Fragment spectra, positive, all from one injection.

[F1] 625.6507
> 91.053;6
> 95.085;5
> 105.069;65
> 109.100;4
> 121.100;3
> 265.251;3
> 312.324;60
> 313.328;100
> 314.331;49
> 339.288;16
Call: The ion at 313.328 would be the monomer if this is a proton-bound dimer. Low-mass fragments fit 105.069 C8H9+, 91.053 C7H7+. Formula: undetermined. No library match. tR 40.0 min.

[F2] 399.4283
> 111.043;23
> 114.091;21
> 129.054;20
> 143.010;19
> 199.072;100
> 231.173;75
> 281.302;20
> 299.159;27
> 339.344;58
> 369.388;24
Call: Low-mass fragments fit 129.054 C6H9O3+, 114.091 C6H12NO+. Formula: undetermined. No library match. tR 40.1 min.

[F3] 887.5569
> 115.075;14 C6H11O2+
> 199.169;12 C12H23O2+
> 227.200;27 C14H27O2+
> 269.225;5 C20H29+
> 283.017;100 C6H13NaO9P+
> 284.023;7
> 287.233;4 C18H32NaO+
> 341.302;15 C21H41O3+
> 605.544;23 C37H74NaO4+
> 627.533;11 C41H71O4+
Call: Likely the lipid PI 36:1 (C45H85O13P, [M+Na]+). This scan alone may not settle the call. (p = 0.76). tR 40.1 min.

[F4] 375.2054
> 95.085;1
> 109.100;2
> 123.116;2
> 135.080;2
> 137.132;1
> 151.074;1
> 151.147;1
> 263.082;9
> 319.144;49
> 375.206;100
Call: Neutral losses: C4H8 to 319.144. Formula candidates: C22H32O3P+, score 0.52; C21H28FN2O3+, score 0.34; C23H32ClO2+, score 0.12. Assuming C22H32O3P+: peaks explained: 319.144 C18H24O3P+, 263.082 C14H16O3P+, 123.116 C9H15+. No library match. tR 40.3 min.

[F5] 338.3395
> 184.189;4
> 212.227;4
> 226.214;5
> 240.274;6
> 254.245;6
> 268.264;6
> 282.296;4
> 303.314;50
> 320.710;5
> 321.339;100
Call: Best ion formula, uncertain: C22H44NO+. tR 40.6 min.

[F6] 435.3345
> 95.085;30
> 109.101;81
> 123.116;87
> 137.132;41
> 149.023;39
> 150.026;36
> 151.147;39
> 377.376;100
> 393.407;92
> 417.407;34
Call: Low-mass fragments fit 151.147 C11H19+, 137.132 C10H17+, 123.116 C9H15+, 109.101 C8H13+, 95.085 C7H11+. Formula: undetermined. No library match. tR 40.9 min.

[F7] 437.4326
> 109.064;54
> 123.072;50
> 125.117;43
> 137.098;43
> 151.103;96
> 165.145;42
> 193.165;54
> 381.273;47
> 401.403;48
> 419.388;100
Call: Ion formula C29H57O2+; adduct and structure open. This scan alone may not settle the call. Some main peaks are unassigned, so the spectrum may be mixed. tR 41.1 min.

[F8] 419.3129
> 95.085;4
> 109.101;8 C8H13+
> 111.117;3
> 123.116;8 C9H15+
> 135.080;3
> 137.132;5 C10H17+
> 149.023;100 C8H5O3+
> 149.059;10 C9H9O2+
> 163.076;4
> 181.085;13 C10H13O3+
Call: Ion C26H43O4+, likely [M+H]+ of C26H42O4; structure open. (p = 0.70). tR 41.1 min.
Ranked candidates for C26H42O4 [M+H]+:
CCCCCCCCCCCCCCCC(=O)Oc1ccc(C=CCO)cc1OC (in silico) (6%)
CCCCCCCCCCCCCCCC(=O)OCC=Cc1ccc(O)c(OC)c1 (5%)
not listed (89%)

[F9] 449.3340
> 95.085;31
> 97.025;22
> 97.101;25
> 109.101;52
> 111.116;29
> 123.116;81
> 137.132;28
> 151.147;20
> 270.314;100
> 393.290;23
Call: Formula candidates: C26H45N2O4+, score 0.66. If right, neutral C26H44N2O4, [M+H]+. Assuming C26H45N2O4+: main product ions: 270.314 C18H40N+, 151.147 C11H19+, 137.132 C10H17+, 123.116 C9H15+, 111.116 C8H15+, 109.101 C8H13+, 97.101 C7H13+, 95.085 C7H11+. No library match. tR 41.3 min.

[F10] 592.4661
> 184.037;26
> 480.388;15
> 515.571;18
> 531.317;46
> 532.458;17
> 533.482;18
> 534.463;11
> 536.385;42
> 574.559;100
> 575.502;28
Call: Ion formula C32H67NO6P+; adduct and structure open. This scan alone may not settle the call. tR 41.4 min.

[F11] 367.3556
> 95.085;39 C7H11+
> 97.100;52 C7H13+
> 109.101;48 C8H13+
> 111.116;39 C8H15+
> 123.116;40 C9H15+
> 284.293;100
> 285.297;83
> 311.164;23
> 322.308;39
> 349.344;30 C24H45O+ (loss of H2O)
Call: Ion C24H47O2+, likely [M+H]+ of C24H46O2; structure open. (p = 0.74). tR 41.6 min.

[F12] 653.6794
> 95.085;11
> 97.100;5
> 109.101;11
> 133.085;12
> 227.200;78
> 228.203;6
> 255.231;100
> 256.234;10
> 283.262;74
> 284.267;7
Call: Low-mass fragments fit 133.085 C6H13O3+, 109.101 C8H13+, 97.100 C7H13+, 95.085 C7H11+. Formula candidates: C43H89O3+, score 0.44. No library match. tR 42.0 min.

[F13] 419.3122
> 95.048;10 C6H7O+
> 95.085;6 C7H11+
> 109.100;7 C8H13+
> 111.116;4
> 121.028;8 C7H5O2+
> 123.117;9 C9H15+
> 149.023;37 C8H5O3+
> 149.059;100 C9H9O2+
> 150.062;12
> 166.086;7
Call: Ion C26H43O4+, likely [M+H]+ of C26H42O4; structure open. (p = 0.90). tR 42.2 min.

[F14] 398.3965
> 97.100;5 C7H13+
> 109.101;4
> 146.080;54
> 313.861;3
> 343.071;23
> 351.360;3
> 356.350;23 C22H46NO2+ (loss of C3H6)
> 368.387;15 C24H50NO+ (loss of CH2O)
> 380.386;100 C25H50NO+ (loss of H2O)
> 398.397;81 C25H52NO2+ (precursor)
Call: Best ion formula, uncertain: C25H52NO2+. (p = 0.57). tR 42.9 min.

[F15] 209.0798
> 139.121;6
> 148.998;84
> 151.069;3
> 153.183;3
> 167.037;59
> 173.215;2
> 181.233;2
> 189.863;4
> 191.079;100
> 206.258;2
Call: Best ion formula, uncertain: C11H13O4+. This scan alone may not settle the call. Some main peaks are unassigned, so the spectrum may be mixed. tR 43.0 min.

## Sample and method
Sample origin: Homo sapiens
Mass spectrometer: LTQ Orbitrap Velos
Time: 12 h
Material: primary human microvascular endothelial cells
Extract: MPLEx chloroform phase (lipids)
Treatment: mock infection
Method: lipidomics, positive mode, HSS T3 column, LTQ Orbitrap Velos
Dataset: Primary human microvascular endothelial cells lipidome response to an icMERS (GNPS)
